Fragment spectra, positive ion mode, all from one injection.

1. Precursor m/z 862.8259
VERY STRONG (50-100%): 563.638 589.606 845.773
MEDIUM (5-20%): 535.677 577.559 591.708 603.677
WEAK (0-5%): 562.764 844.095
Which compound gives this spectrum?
Ion formula probably C55H108NO5+. This scan alone may not settle the call. It comes off at 28.9 min.

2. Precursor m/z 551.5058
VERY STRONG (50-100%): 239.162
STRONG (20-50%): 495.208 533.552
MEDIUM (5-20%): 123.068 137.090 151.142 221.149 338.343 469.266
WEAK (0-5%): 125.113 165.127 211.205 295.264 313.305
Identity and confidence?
Composition C35H67O4+; not identified further. This scan alone may not settle the call. It comes off at 28.9 min.

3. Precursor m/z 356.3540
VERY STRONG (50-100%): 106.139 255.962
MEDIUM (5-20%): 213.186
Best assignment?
Composition C22H46NO2+; not identified further. It comes off at 28.6 min.

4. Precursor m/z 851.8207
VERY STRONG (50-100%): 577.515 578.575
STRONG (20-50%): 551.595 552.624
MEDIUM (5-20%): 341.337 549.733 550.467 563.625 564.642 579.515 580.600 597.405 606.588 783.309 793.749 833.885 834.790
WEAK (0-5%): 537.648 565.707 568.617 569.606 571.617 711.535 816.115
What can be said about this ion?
Ion formula probably C53H107N2O5+. It comes off at 29.0 min.

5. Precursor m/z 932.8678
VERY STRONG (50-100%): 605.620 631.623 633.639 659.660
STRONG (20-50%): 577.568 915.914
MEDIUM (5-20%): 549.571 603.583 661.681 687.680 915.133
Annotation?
Ion formula probably C59H114NO6+. It comes off at 29.1 min.

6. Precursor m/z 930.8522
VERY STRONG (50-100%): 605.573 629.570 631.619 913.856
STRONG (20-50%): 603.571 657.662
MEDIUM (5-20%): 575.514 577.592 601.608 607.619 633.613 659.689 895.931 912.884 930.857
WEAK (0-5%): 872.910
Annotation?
Ion formula probably C59H112NO6+. It comes off at 28.8 min.

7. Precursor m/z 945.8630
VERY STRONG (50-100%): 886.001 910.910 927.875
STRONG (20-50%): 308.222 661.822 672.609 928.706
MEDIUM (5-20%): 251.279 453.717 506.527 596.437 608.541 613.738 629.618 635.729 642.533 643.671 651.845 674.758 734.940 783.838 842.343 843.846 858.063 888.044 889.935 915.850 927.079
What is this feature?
Ion formula probably C59H113N2O6+. Another ion of the same compound would help confirm this. Some main peaks are unassigned, so the spectrum may be mixed. It comes off at 28.7 min.

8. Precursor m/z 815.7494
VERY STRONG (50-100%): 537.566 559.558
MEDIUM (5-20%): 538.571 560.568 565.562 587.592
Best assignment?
Ion formula probably C51H100NaO5+. Another ion of the same compound would help confirm this. It comes off at 29.0 min.

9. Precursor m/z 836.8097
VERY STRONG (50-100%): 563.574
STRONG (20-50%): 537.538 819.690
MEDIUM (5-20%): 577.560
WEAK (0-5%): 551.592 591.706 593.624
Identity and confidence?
Composition C53H106NO5+; not identified further. This scan alone may not settle the call. It comes off at 29.0 min.

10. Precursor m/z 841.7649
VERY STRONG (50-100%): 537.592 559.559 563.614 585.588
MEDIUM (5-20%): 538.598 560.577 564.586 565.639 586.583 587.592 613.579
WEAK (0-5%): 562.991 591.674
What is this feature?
Ion formula probably C53H102NaO5+. Another ion of the same compound would help confirm this. It comes off at 29.0 min.

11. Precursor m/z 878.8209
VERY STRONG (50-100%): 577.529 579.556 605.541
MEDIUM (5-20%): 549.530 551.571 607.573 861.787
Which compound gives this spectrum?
Composition C55H108NO6+; not identified further. This scan alone may not settle the call. It comes off at 28.8 min.

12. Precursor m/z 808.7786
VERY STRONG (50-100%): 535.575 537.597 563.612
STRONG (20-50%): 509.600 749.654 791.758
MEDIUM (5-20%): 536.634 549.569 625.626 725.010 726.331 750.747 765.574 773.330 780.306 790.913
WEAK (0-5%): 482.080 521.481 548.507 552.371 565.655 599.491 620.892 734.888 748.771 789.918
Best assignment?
Ion formula probably C51H102NO5+. It comes off at 28.6 min.

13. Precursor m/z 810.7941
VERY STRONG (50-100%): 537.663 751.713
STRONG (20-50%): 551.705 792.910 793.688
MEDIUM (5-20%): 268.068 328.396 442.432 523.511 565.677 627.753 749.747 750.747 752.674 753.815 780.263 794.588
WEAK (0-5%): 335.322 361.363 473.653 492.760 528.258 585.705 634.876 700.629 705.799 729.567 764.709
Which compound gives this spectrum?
Ion formula probably C51H104NO5+. This scan alone may not settle the call. It comes off at 29.0 min.

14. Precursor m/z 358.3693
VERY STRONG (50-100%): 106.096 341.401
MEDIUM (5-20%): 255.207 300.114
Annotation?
Composition C22H48NO2+; not identified further. Some main peaks are unassigned, so the spectrum may be mixed. It comes off at 28.9 min.

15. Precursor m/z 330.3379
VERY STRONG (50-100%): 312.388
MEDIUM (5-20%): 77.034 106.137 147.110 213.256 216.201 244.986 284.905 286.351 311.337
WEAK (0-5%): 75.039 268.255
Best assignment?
Ion formula probably C20H44NO2+. Some main peaks are unassigned, so the spectrum may be mixed. It comes off at 28.8 min.

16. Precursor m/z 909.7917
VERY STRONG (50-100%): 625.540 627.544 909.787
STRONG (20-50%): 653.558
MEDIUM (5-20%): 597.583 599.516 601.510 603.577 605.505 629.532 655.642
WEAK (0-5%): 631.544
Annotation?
Composition C57H106NaO6+; not identified further. This scan alone may not settle the call. It comes off at 28.8 min.

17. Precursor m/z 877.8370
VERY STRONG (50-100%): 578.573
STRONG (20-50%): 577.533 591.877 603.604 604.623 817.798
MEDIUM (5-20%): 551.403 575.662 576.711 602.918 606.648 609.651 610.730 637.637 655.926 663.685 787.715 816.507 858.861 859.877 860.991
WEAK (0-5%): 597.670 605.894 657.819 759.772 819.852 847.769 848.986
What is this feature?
Ion formula probably C55H109N2O5+. This scan alone may not settle the call. It comes off at 29.0 min.

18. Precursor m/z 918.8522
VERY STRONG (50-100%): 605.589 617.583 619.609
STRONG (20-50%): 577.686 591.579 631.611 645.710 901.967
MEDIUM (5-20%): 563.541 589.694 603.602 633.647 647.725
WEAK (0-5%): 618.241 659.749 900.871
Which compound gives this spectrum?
Ion formula probably C58H112NO6+. It comes off at 28.9 min.

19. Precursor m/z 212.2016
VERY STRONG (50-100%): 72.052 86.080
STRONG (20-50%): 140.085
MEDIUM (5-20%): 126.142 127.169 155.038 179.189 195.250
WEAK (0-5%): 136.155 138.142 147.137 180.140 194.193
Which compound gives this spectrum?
Ion formula probably C13H26NO+. Some main peaks are unassigned, so the spectrum may be mixed. It comes off at 28.8 min.

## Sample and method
Species: Homo sapiens
Mass spectrometer: LTQ Orbitrap Velos
Preparation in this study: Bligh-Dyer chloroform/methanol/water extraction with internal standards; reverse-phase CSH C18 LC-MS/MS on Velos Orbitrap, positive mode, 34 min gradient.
Treatment: viral protein orf7a plasmid
Material: cells
Time: 48 h
Strain: HEK293T
Project: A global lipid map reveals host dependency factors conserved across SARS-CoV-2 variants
